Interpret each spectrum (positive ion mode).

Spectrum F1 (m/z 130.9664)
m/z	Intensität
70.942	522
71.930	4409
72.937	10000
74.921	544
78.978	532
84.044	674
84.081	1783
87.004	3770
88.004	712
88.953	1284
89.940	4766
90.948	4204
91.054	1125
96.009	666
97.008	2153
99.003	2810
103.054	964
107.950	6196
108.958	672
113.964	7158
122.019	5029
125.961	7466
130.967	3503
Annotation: Likely iron adduct ion: FeC2H5NO2+. (p = 0.97). tR 2.8 min.

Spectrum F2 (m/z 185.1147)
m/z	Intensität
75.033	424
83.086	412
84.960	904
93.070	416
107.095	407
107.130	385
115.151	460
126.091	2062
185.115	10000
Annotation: Best ion formula, uncertain: C8H18NaO3+. This ion alone may not settle the call. tR 2.9 min.

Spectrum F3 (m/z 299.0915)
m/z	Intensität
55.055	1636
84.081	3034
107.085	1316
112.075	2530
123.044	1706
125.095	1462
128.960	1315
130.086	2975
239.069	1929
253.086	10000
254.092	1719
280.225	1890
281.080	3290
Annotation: Precursor loses H2O to 281.080, CH2O2 to 253.086, C2H4O2 to 239.069. Fragments with one fitting formula: 130.086 C6H12NO2+, 123.044 C7H7O2+, 112.075 C6H10NO+, 84.081 C5H10N+. Possible markers: 84.081 (lysine or pipecolate immonium). tR 2.9 min.

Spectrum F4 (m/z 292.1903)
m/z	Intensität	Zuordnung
55.055	767	C4H7+
81.113	336
101.060	1169	C5H9O2+ (C12H17NO lost)
116.979	504
142.922	386
192.123	474
192.138	2729	C12H18NO+ (C5H8O2 lost)
237.909	574
244.166	486
292.191	10000	C17H26NO3+ (precursor)
Annotation: Ion C17H26NO3+, likely [M+H]+ of C17H25NO3; structure open. A better scan would help confirm this. (p = 0.81). tR 2.9 min.

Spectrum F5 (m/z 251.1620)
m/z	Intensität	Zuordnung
53.037	239
94.987	276
101.060	303	C5H9O2+ (C8H15NaO lost)
159.116	446	C12H15+ (CH9NaO3 lost)
193.084	1293	C9H14NaO3+ (C4H10 lost)
226.762	345
251.162	10000	C13H24NaO3+ (precursor)
Annotation: Ion C13H24NaO3+, likely [M+Na]+ of C13H24O3; structure open. A better scan would help confirm this. (p = 0.72). tR 2.8 min.
Ranked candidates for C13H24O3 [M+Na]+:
menthyl lactate, CC1CCC(C(C)C)C(OC(=O)C(C)O)C1 24%
none of these 76%

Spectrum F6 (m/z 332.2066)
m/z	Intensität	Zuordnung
100.075	583	C5H10NO+
101.060	1040	C5H9O2+
137.096	1421	C9H13O+ (C7H17NO5 lost)
172.133	585	C9H18NO2+ (C7H12O4 lost)
236.165	1047	C14H22NO2+ (C2H8O4 lost)
272.185	10000	C14H26NO4+ (C2H4O2 lost)
273.189	723
332.206	9321	C16H30NO6+ (precursor)
Annotation: Ion C16H30NO6+, likely [M+H]+ of C16H29NO6; structure open. (p = 0.79). tR 2.7 min.

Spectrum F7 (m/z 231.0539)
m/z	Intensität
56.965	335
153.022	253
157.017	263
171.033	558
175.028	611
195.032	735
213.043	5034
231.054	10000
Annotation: Reads as metal adduct ion. (p = 0.95). tR 2.7 min.

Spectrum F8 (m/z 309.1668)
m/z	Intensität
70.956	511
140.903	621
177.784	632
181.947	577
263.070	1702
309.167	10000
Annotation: Composition C15H26NaO5+; not identified further. This ion alone may not settle the call. tR 2.7 min.

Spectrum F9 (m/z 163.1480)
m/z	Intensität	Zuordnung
69.070	1038	C5H9+ (C7H10 lost)
72.937	406
79.054	1337	C6H7+ (C6H12 lost)
81.070	1270	C6H9+ (C6H10 lost)
83.086	447	C6H11+ (C6H8 lost)
91.054	786	C7H7+ (C5H12 lost)
93.070	3965	C7H9+ (C5H10 lost)
95.085	1028	C7H11+ (C5H8 lost)
105.070	619	C8H9+ (C4H10 lost)
107.049	637
107.085	9409	C8H11+ (C4H8 lost)
113.963	1311
116.966	439
117.070	540
119.085	438	C9H11+ (C3H8 lost)
121.101	4404	C9H13+ (C3H6 lost)
131.974	770
135.044	441
135.080	464
135.117	1681	C10H15+ (C2H4 lost)
136.076	10000
139.982	1285
140.030	487
140.071	409
145.101	805
163.148	5278	C12H19+ (precursor)
Annotation: Composition C12H19+; not identified further. (p = 1.00). tR 2.8 min.

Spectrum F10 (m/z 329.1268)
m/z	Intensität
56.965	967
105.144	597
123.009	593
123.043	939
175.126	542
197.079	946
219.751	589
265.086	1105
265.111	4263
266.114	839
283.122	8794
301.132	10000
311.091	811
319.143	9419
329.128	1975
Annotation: Precursor loses CO to 301.132, CH2O2 to 283.122, CH2O2 + H2O to 265.111. tR 2.9 min.

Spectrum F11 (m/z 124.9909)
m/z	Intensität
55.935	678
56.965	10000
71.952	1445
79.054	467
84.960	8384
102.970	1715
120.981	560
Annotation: Reads as inorganic or metal-containing ion. (p = 0.80). tR 2.7 min.

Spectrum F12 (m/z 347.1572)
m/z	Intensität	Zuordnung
60.045	794	C2H6NO+
101.060	974	C5H9O2+
142.086	2015	C7H12NO2+
160.097	6733	C7H14NO3+ (C9H10NNaO2 lost)
161.100	1045
204.063	3103	C9H11NNaO3+ (C7H13NO2 lost)
265.087	1888
311.090	3484
347.158	10000	C16H24N2NaO5+ (precursor)
Annotation: Best ion formula, uncertain: C16H24N2NaO5+. This ion alone may not settle the call. (p = 0.51). tR 2.8 min.

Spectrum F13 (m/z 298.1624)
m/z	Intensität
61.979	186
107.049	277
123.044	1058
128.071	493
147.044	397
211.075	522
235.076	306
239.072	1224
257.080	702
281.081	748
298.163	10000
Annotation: Fragments with one fitting formula: 128.071 C6H10NO2+. tR 2.7 min.

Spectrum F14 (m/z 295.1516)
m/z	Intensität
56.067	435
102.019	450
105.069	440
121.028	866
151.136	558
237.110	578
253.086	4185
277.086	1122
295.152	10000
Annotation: Best ion formula, uncertain: C14H24NaO5+. A better scan would help confirm this. tR 3.0 min.

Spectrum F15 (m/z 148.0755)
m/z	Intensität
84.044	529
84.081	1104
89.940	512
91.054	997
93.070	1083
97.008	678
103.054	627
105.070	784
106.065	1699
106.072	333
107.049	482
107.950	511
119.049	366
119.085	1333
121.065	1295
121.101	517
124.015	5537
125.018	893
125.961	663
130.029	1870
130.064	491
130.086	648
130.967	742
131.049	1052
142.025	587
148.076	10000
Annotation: Composition C9H10NO+; not identified further. tR 2.9 min.

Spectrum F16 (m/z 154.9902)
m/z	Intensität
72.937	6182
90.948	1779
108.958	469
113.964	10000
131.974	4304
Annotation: Reads as inorganic or metal-containing ion. (p = 0.80). tR 3.0 min.

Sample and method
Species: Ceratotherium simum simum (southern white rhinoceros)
Acquired on: Q Exactive
Preparation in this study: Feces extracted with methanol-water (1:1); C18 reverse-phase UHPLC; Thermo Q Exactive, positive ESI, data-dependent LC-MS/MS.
Health: healthy
Method: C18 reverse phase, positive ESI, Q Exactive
Setting: zoo
Sex: female
Extract: methanol-water (1:1)
Material: feces
Latitude and longitude as deposited: 32.88 N, 117.23 W
Data set: SD Zoo - Rhino fecal samples 2019
Accession: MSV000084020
